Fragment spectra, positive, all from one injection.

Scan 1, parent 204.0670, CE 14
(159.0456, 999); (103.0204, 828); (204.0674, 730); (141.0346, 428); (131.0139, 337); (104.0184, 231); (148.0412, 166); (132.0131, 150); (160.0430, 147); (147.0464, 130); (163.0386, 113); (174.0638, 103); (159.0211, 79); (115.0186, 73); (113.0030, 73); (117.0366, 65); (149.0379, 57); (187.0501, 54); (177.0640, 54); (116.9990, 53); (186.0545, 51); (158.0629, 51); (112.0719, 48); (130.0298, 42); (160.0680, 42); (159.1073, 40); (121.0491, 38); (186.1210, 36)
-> Losses from the precursor: CH3NO to 159.0456. Formula: undetermined. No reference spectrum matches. RT 649 s.

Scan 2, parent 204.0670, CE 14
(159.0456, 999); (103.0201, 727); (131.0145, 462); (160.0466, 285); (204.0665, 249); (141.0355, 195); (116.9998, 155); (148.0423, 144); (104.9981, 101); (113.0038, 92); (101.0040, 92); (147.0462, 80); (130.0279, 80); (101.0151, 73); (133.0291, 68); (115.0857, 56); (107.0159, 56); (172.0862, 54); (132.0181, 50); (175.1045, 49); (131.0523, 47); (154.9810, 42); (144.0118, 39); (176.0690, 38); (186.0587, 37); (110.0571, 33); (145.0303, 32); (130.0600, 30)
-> Losses from the precursor: CH3NO to 159.0456. Ranked ion formulas (unconfirmed): C8H14NO3S+, score 0.91. If C8H14NO3S+: assigned ions: 159.0456 C7H11O2S+, 147.0462 C6H11O2S+, 141.0355 C7H9OS+, 131.0145 C5H7O2S+, 116.9998 C4H5O2S+, 113.0038 C5H5OS+, 107.0159 C3H7O2S+, 103.0201 C4H7OS+, 101.0040 C4H5OS+. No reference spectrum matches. RT 638 s.

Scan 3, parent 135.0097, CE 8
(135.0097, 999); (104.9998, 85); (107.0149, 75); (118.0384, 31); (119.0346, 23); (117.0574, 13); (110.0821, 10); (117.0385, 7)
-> Losses from the precursor: CO to 107.0149, CH2O to 104.9998. Formula: undetermined. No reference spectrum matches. RT 652 s.

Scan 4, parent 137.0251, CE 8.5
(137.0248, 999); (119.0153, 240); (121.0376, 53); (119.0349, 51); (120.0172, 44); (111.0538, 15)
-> Losses from the precursor: H2O to 119.0153. Formula: undetermined. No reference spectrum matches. RT 649 s.

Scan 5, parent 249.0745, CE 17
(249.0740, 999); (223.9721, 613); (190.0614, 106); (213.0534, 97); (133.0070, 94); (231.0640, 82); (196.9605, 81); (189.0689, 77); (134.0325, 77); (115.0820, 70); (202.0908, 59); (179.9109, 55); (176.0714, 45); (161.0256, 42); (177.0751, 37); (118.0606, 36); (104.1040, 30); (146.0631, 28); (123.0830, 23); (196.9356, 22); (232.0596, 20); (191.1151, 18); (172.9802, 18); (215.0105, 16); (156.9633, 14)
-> Losses from the precursor: H2O to 231.0640, 2 H2O to 213.0534. Formula: undetermined. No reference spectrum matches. RT 641 s.

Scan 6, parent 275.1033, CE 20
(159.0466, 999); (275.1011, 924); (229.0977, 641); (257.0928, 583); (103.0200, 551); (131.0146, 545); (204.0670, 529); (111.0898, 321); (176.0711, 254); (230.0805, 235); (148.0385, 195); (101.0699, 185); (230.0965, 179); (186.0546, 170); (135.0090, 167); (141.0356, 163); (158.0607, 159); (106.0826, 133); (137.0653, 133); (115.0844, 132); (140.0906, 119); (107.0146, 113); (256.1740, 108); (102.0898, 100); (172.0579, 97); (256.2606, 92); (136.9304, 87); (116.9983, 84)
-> Losses from the precursor: H2O to 257.0928, CH3NO to 230.0805, CH2O2 to 229.0977. By mass alone: 102.0898 C5H12NO+, 101.0699 C4H9N2O+. Formula: undetermined. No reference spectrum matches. RT 652 s.

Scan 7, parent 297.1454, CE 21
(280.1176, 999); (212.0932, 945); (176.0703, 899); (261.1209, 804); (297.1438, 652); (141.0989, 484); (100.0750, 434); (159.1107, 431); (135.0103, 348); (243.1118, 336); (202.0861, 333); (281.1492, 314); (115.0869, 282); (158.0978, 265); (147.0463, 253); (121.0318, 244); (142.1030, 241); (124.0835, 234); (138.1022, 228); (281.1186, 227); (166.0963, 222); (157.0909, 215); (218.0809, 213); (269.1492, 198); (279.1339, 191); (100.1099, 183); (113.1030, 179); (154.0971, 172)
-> Losses from the precursor: NH3 to 280.1176, H2O to 279.1339, CO to 269.1492. By mass alone: 159.1107 C7H15N2O2+, 100.0750 C5H10NO+. Formula: undetermined. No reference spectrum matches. RT 641 s.

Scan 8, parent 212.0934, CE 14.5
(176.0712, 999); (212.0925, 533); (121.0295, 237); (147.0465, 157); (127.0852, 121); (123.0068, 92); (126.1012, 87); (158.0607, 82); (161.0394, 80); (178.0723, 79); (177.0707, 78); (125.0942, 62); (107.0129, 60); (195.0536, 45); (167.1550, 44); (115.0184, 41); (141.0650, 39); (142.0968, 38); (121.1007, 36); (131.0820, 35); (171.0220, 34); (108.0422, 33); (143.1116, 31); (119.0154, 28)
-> Losses from the precursor: 2 H2O to 176.0712, C3H9NO2 to 121.0295. By mass alone: 126.1012 C6H12N3+. Formula: undetermined. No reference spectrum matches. RT 649 s.

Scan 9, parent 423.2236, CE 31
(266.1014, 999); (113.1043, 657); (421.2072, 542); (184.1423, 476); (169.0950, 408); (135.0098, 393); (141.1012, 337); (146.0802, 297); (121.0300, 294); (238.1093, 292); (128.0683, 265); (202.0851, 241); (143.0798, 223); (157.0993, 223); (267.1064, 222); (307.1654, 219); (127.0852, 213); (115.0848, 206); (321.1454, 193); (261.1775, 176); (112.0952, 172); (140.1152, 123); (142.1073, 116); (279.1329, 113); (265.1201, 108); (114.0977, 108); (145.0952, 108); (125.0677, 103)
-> By mass alone: 169.0950 C8H13N2O2+, 157.0993 C12H13+, 145.0952 C6H13N2O2+, 143.0798 C6H11N2O2+, 127.0852 C6H11N2O+. Formula: undetermined. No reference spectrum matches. RT 653 s.

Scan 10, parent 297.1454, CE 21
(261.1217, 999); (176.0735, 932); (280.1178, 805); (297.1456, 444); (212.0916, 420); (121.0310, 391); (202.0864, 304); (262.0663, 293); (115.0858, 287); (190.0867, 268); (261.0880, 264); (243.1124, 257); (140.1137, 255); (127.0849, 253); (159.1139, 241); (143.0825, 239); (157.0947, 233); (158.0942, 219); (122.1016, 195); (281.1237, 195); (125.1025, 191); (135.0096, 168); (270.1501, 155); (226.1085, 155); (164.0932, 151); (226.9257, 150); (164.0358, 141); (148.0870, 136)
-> Losses from the precursor: NH3 to 280.1178, 3 H2O to 243.1124. By mass alone: 158.0942 C11H12N+, 127.0849 C6H11N2O+, 115.0858 C5H11N2O+. Formula: undetermined. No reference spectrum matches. RT 652 s.

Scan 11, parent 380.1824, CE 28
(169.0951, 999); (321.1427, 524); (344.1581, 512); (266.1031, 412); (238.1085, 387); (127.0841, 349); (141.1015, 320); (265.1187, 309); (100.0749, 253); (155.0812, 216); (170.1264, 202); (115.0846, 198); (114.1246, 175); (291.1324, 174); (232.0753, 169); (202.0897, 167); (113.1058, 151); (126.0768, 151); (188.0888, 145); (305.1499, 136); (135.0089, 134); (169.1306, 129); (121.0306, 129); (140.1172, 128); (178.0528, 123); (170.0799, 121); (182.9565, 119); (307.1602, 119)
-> Losses from the precursor: C2H5NO2 to 305.1499. By mass alone: 170.1264 C8H16N3O+, 169.0951 C8H13N2O2+, 113.1058 C6H13N2+, 100.0749 C5H10NO+. Formula: undetermined. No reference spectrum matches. RT 647 s.

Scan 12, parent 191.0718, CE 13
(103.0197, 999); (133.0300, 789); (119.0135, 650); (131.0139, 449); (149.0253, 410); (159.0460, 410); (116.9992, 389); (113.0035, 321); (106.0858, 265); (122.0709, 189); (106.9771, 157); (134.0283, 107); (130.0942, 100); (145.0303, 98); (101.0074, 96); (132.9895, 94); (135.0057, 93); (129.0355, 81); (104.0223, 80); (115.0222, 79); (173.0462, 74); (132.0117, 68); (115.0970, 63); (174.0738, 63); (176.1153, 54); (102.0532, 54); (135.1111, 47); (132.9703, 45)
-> Losses from the precursor: CH4O to 159.0460, C3H6 to 149.0253. Formula: undetermined. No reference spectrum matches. RT 646 s.

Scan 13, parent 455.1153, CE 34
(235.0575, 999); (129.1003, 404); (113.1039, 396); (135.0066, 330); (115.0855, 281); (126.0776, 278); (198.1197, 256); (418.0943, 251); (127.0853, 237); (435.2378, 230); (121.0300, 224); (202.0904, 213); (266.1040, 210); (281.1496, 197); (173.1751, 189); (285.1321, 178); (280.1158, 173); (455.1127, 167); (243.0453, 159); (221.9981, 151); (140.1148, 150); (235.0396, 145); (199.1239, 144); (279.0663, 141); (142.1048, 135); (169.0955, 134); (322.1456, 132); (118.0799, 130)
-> By mass alone: 169.0955 C8H13N2O2+, 127.0853 C6H11N2O+, 115.0855 C5H11N2O+. Formula: undetermined. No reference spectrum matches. RT 649 s.

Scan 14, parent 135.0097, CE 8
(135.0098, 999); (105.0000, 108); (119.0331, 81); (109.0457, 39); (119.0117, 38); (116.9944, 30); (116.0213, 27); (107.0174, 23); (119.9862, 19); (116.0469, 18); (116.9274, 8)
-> Best ion formula, uncertain: C4H7O3S+. May be an in-source fragment. RT 641 s.

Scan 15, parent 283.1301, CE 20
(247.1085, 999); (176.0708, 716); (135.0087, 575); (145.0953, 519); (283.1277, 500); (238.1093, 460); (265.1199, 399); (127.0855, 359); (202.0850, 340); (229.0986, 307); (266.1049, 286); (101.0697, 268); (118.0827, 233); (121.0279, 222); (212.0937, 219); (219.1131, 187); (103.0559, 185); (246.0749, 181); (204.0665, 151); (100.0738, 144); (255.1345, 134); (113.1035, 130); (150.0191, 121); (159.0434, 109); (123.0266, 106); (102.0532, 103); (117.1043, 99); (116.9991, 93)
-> Likely formula C10H22N2O5S ([M+H]+, ion C10H23N2O5S+). RT 656 s.
Annotated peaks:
  283.1277 = C10H23N2O5S+ precursor
  255.1345 = C9H23N2O4S+ (CO lost)
  247.1085 = C10H19N2O3S+ (2 H2O lost)
  229.0986 = C10H17N2O2S+ (3 H2O lost)
  219.1131 = C9H19N2O2S+ (CH2O2 + H2O lost)
  204.0665 = C8H14NO3S+ (C2H9NO2 lost)
  145.0953 = C6H13N2O2+
  135.0087 = C4H7O3S+
  127.0855 = C6H11N2O+
  123.0266 = C3H7O5+
  121.0279 = C7H5O2+
  116.9991 = C4H5O2S+
  103.0559 = C5H11S+
  102.0532 = C4H8NO2+
  101.0697 = C4H9N2O+
  100.0738 = C5H10NO+

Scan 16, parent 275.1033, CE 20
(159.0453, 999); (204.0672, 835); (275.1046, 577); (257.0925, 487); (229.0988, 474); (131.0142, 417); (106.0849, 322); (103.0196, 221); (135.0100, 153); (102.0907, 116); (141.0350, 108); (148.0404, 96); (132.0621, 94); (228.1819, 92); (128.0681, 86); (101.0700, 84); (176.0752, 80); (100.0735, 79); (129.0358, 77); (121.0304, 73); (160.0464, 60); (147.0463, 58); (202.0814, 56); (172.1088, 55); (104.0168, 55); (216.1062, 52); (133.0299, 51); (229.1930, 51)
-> Losses from the precursor: H2O to 257.0925. Ranked ion formulas (unconfirmed): C11H19N2O4S+, score 0.67. If right, neutral C11H18N2O4S, [M+H]+. If C11H19N2O4S+: fragments: 257.0925 C11H17N2O3S+, 229.0988 C10H17N2O2S+, 204.0672 C8H14NO3S+, 159.0453 C7H11O2S+, 148.0404 C5H10NO2S+, 147.0463 C6H11O2S+, 141.0350 C7H9OS+, 135.0100 C4H7O3S+, 133.0299 C5H9O2S+, 131.0142 C5H7O2S+, 129.0358 C6H9OS+, 121.0304 C4H9O2S+, 106.0849 C4H12NO2+, 103.0196 C4H7OS+, 102.0907 C5H12NO+, 101.0700 C4H9N2O+. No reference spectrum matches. RT 641 s.

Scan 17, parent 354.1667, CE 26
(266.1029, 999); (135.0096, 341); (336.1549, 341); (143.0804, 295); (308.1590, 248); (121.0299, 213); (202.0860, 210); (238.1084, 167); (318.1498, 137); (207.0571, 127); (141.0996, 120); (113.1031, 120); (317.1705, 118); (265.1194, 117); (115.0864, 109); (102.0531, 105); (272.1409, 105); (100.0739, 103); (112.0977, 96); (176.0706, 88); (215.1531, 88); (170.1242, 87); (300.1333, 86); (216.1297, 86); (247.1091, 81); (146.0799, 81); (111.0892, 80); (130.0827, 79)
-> Losses from the precursor: H2O to 336.1549. By mass alone: 146.0799 C6H12NO3+, 143.0804 C6H11N2O2+. Formula: undetermined. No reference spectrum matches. RT 649 s.

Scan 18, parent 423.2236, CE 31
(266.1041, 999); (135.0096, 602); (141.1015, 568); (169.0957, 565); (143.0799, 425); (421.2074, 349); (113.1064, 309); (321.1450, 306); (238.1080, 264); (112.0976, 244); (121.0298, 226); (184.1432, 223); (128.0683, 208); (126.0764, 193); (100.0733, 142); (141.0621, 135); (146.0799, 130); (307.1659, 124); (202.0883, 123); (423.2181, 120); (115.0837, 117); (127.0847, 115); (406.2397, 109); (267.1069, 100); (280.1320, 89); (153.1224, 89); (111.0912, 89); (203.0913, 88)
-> By mass alone: 169.0957 C8H13N2O2+, 146.0799 C6H12NO3+, 143.0799 C6H11N2O2+, 113.1064 C6H13N2+. Formula: undetermined. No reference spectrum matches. RT 642 s.

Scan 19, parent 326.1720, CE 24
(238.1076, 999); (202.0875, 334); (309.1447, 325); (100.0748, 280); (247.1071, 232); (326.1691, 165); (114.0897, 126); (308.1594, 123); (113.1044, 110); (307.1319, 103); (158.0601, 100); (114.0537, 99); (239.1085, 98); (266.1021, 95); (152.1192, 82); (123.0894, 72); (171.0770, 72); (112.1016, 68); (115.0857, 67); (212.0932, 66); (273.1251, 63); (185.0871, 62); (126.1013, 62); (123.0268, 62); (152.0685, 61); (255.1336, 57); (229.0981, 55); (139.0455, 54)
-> Losses from the precursor: NH3 to 309.1447, H2O to 308.1594. Ranked ion formulas (unconfirmed): C12H28N3O5S+, score 0.73. If right, neutral C12H27N3O5S, [M+H]+. If C12H28N3O5S+: main product ions: 309.1447 C12H25N2O5S+, 266.1021 C10H20NO5S+, 255.1336 C9H23N2O4S+, 238.1076 C9H20NO4S+, 229.0981 C10H17N2O2S+, 212.0932 C7H18NO4S+, 202.0875 C9H16NO2S+, 152.0685 C8H10NO2+, 126.1013 C6H12N3+, 123.0894 C7H11N2+, 123.0268 C3H7O5+, 115.0857 C5H11N2O+, 114.0897 C6H12NO+, 114.0537 C5H8NO2+, 100.0748 C5H10NO+. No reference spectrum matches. RT 653 s.

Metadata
Sample origin: Homo sapiens
Instrument: Agilent 6550 QTOF
Method: HILIC positive mode
Material: follicular fluid
Sample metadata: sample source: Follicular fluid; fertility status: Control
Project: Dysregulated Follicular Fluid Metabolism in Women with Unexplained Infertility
